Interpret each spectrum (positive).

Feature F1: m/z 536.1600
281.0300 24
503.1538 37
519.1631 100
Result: Reads as siloxane background ion. This scan alone may not settle the call. Confidence 0.93. RT = 79.2 min

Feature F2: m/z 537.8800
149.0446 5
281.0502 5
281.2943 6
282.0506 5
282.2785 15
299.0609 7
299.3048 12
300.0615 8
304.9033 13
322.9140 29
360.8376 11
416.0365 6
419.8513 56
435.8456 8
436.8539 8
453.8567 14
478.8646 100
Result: Reads as inorganic or metal-containing ion. Confidence 0.80. RT = 79.6 min

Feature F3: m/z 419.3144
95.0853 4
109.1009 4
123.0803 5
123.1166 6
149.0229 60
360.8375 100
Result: Likely formula C26H42O4 ([M+H]+, ion C26H43O4+). Some main peaks are unassigned, so the spectrum may be mixed. RT = 79.7 min

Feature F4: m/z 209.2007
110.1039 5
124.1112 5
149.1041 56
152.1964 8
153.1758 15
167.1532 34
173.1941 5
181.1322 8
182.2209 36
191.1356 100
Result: Ion formula C13H25N2+; adduct and structure open. This scan alone may not settle the call. Some main peaks are unassigned, so the spectrum may be mixed. RT = 79.9 min

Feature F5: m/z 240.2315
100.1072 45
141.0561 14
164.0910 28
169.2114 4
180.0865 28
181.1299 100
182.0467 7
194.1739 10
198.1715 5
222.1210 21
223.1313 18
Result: Tentative composition C15H30NO+. This scan alone may not settle the call. Some main peaks are unassigned, so the spectrum may be mixed. RT = 80.0 min

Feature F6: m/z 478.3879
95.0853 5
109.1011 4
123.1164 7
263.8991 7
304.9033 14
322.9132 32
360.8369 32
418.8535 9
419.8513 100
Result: Tentative composition C29H52NO4+. This scan alone may not settle the call. Some main peaks are unassigned, so the spectrum may be mixed. RT = 80.1 min

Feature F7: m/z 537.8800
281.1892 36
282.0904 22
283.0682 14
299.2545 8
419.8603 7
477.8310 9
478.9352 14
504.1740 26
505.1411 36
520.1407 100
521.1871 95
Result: Reads as inorganic or metal-containing ion. This scan alone may not settle the call. Confidence 0.78. RT = 80.7 min

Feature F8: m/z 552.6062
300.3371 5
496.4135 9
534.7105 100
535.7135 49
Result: Tentative composition C37H78NO+. This scan alone may not settle the call. RT = 80.9 min

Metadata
Sample origin: Homo sapiens
Instrument: LTQ Orbitrap Velos
Material: primary lung fibroblasts
Time: 0 h
Method: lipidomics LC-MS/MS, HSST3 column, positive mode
Treatment: mock infection (control)
Data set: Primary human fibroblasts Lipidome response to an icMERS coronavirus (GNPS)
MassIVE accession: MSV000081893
